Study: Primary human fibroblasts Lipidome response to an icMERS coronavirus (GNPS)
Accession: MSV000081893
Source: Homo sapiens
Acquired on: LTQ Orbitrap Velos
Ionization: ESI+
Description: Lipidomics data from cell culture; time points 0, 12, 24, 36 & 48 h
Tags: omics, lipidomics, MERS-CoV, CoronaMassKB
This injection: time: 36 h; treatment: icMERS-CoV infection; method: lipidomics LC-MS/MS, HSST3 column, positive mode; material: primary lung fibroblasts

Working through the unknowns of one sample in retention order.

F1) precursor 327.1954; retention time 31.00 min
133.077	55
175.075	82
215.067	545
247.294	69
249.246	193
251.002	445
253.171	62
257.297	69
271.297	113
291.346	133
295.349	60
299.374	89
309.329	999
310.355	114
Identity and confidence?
Ion formula C21H27O3+; adduct and structure open. This scan alone may not settle the call.

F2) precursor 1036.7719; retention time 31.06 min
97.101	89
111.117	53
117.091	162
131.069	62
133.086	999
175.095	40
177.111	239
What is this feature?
Likely formula C52H106O18 ([M+NH4]+, ion C52H110NO18+).
Assigned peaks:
m/z 177.111 C8H17O4+
m/z 175.095 C8H15O4+
m/z 133.086 C6H13O3+
m/z 131.069 C6H11O3+
m/z 117.091 C6H13O2+
m/z 111.117 C8H15+
m/z 97.101 C7H13+
Candidates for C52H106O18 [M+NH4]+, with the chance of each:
CCCCCCCCCCCCCCCCCCOCCOCCOCCOCCOCCOCCOCCOCCOCCOCCOCCOCCOCCOCCOCCOCCOCCO (30%)
not listed (70%)

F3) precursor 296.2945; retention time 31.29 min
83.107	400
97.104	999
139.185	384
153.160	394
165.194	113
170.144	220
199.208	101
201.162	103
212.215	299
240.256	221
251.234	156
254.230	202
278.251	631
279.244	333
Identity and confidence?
Ion formula probably C19H38NO+. This scan alone may not settle the call.

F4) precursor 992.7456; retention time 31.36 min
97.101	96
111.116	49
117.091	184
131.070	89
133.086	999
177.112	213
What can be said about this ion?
Tentatively CCCCCCCCCCCCCCCCCCOCCOCCOCCOCCOCCOCCOCCOCCOCCOCCOCCOCCOCCOCCOCCOCCO or a related isomer (C50H102O17, [M+NH4]+).
Assigned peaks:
m/z 177.112 C8H17O4+
m/z 133.086 C6H13O3+
m/z 131.070 C6H11O3+
m/z 117.091 C6H13O2+
m/z 111.116 C8H15+
m/z 97.101 C7H13+
Candidates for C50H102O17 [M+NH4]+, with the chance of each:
CCCCCCCCCCCCCCCCCCOCCOCCOCCOCCOCCOCCOCCOCCOCCOCCOCCOCCOCCOCCOCCOCCO (31%)
CC(C)CCCCCCCCCCCCCCCOCCOCCOCCOCCOCCOCCOCCOCCOCCOCCOCCOCCOCCOCCOCCOCCO (5%)
not listed (64%)

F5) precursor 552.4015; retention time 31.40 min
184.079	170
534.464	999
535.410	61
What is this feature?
Ion formula C28H59NO7P+; adduct and structure open. This scan alone may not settle the call. Some main peaks are unassigned, so the spectrum may be mixed.

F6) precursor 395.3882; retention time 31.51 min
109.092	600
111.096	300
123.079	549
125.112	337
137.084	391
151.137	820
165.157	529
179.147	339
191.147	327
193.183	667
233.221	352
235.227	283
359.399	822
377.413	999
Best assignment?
Ion formula C26H51O2+; adduct and structure open. This scan alone may not settle the call. Some main peaks are unassigned, so the spectrum may be mixed.

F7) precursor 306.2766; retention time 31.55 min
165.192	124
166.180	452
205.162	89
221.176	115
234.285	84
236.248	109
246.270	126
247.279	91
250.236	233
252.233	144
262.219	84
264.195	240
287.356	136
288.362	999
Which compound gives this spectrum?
Ion formula probably C18H37NNaO+. This ion alone may not settle the call.

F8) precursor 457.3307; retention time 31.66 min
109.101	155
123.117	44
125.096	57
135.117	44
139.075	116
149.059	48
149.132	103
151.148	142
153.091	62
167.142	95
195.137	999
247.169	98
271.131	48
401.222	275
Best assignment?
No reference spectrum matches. Formula candidates: C29H45O4+, score 0.54. If C29H45O4+: peaks explained: 271.131 C17H19O3+, 247.169 C16H23O2+, 195.137 C12H19O2+, 167.142 C11H19O+, 153.091 C9H13O2+, 151.148 C11H19+, 149.132 C11H17+, 149.059 C9H9O2+, 139.075 C8H11O2+, 135.117 C10H15+, 125.096 C8H13O+, 123.117 C9H15+, 109.101 C8H13+.

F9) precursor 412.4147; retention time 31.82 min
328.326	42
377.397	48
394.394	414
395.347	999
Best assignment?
Ion formula probably C26H54NO2+. This scan alone may not settle the call. Some main peaks are unassigned, so the spectrum may be mixed.

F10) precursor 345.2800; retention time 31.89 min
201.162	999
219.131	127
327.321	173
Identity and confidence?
Ion formula probably C23H37O2+. This scan alone may not settle the call.

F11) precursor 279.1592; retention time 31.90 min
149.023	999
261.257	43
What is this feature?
Tentatively Dibutyl phthalate, CCCCOC(=O)c1ccccc1C(=O)OCCCC or a related isomer (C16H22O4, [M+H]+). Class: Benzene and substituted derivatives.
Assigned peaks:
m/z 149.023 C8H5O3+ (C8H18O lost)
Candidates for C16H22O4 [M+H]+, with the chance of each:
Dibutyl phthalate, CCCCOC(=O)c1ccccc1C(=O)OCCCC (52%)
Diisobutyl phthalate, CC(C)COC(=O)c1ccccc1C(=O)OCC(C)C (7%)
MEHP, CCCCC(CC)COC(=O)c1ccccc1C(=O)O (5%)
not listed (36%)

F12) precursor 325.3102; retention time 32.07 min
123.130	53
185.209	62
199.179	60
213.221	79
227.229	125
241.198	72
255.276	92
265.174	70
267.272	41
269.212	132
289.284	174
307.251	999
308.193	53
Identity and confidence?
Ion formula C21H41O2+; adduct and structure open. This scan alone may not settle the call. Some main peaks are unassigned, so the spectrum may be mixed.

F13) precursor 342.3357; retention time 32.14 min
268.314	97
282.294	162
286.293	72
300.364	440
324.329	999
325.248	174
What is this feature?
Ion formula probably C21H44NO2+.

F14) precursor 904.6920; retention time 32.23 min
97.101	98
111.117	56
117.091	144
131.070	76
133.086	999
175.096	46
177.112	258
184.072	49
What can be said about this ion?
Tentatively CCCCCCCCCCCCCCCCCCOCCOCCOCCOCCOCCOCCOCCOCCOCCOCCOCCOCCOCCOCCO or a related isomer (C46H94O15, [M+NH4]+).
Assigned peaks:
m/z 177.112 C8H17O4+
m/z 175.096 C8H15O4+
m/z 133.086 C6H13O3+
m/z 131.070 C6H11O3+
m/z 117.091 C6H13O2+
m/z 111.117 C8H15+
m/z 97.101 C7H13+
Candidates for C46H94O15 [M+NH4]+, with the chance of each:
CCCCCCCCCCCCCCCCCCOCCOCCOCCOCCOCCOCCOCCOCCOCCOCCOCCOCCOCCOCCO (36%)
not listed (64%)

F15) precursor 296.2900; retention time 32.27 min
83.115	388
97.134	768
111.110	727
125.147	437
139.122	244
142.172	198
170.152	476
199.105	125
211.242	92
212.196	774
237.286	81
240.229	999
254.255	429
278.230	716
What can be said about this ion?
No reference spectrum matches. No formula scored well. Mass differences fit C4H8 to 240.229.

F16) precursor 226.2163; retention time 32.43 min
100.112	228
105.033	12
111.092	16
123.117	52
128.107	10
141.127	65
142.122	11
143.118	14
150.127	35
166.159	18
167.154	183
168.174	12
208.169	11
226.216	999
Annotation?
Ion formula probably C14H28NO+. This scan alone may not settle the call.
Assigned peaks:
m/z 226.216 C14H28NO+ precursor
m/z 168.174 C11H22N+ (C3H6O lost)
m/z 166.159 C11H20N+ (C3H8O lost)
m/z 142.122 C8H16NO+ (C6H12 lost)
m/z 141.127 C9H17O+ (C5H11N lost)
m/z 128.107 C7H14NO+ (C7H14 lost)
m/z 123.117 C9H15+ (C5H13NO lost)
m/z 100.112 C6H14N+ (C8H14O lost)

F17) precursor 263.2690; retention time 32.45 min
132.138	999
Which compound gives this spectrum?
Ion formula probably C14H35N2O2+.
Assigned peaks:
m/z 132.138 C7H18NO+ (C7H17NO lost)

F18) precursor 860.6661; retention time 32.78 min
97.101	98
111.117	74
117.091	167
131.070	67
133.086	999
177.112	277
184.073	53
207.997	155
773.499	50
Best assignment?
Tentatively CCCCCCCCCCCCCCCCCCOCCOCCOCCOCCOCCOCCOCCOCCOCCOCCOCCOCCOCCO or a related isomer (C44H90O14, [M+NH4]+).
Assigned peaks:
m/z 177.112 C8H17O4+
m/z 133.086 C6H13O3+
m/z 131.070 C6H11O3+
m/z 117.091 C6H13O2+
m/z 111.117 C8H15+
m/z 97.101 C7H13+
Candidates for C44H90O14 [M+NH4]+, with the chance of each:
CCCCCCCCCCCCCCCCCCOCCOCCOCCOCCOCCOCCOCCOCCOCCOCCOCCOCCOCCO (33%)
not listed (67%)

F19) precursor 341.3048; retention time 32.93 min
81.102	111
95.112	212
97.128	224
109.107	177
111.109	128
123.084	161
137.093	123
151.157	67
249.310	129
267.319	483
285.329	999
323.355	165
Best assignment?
Ion formula probably C21H41O3+. This scan alone may not settle the call. Some main peaks are unassigned, so the spectrum may be mixed.

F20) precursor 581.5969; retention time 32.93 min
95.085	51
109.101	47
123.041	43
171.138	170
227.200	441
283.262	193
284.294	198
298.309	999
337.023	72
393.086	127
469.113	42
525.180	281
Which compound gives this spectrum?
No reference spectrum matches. Formula candidates: C37H77N2O2+, score 0.23. Low-mass fragments fit 95.085 C7H11+.

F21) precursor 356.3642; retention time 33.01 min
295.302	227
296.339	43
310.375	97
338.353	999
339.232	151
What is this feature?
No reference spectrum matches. Formula candidates: C21H46N3O+, score 0.09. Mass differences fit H2O to 338.353.

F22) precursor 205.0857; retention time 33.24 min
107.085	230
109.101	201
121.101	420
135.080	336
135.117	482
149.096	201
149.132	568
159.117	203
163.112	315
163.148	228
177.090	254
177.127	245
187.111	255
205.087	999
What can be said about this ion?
Ion formula C12H13O3+; adduct and structure open.

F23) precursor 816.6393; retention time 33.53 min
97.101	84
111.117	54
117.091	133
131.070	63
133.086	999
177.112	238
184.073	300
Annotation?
Tentatively CCCCCCCCCCCCCCCCCCOCCOCCOCCOCCOCCOCCOCCOCCOCCOCCOCCOCCO or a related isomer (C42H86O13, [M+NH4]+). Class: Organooxygen compounds.
Assigned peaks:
m/z 177.112 C8H17O4+
m/z 133.086 C6H13O3+
m/z 131.070 C6H11O3+
m/z 117.091 C6H13O2+
m/z 111.117 C8H15+
m/z 97.101 C7H13+
Candidates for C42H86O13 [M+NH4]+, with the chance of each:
CCCCCCCCCCCCCCCCCCOCCOCCOCCOCCOCCOCCOCCOCCOCCOCCOCCOCCO (31%)
not listed (69%)

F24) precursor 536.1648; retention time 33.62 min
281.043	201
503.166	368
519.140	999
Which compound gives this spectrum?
Likely siloxane background ion. This scan alone may not settle the call.

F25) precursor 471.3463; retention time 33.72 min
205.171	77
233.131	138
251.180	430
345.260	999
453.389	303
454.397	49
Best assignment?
Ion formula C30H47O4+; adduct and structure open. This scan alone may not settle the call. Some main peaks are unassigned, so the spectrum may be mixed.

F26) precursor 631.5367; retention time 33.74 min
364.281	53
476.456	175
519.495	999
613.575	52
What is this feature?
Likely inorganic or metal-containing ion. This scan alone may not settle the call.

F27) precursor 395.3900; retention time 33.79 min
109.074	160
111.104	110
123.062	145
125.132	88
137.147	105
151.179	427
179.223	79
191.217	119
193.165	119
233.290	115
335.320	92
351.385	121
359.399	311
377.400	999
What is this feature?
Ion formula C26H51O2+; adduct and structure open. This scan alone may not settle the call. Some main peaks are unassigned, so the spectrum may be mixed.

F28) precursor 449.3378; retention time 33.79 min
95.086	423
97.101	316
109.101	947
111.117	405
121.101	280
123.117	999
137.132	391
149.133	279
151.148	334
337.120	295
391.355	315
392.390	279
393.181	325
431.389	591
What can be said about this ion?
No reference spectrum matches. No formula scored well. Low-mass fragments fit 151.148 C11H19+, 149.133 C11H17+, 137.132 C10H17+, 123.117 C9H15+, 121.101 C9H13+, 111.117 C8H15+, 109.101 C8H13+, 97.101 C7H13+, 95.086 C7H11+.

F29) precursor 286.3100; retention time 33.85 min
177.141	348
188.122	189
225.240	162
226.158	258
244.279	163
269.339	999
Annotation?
Ion formula probably C18H40NO+.
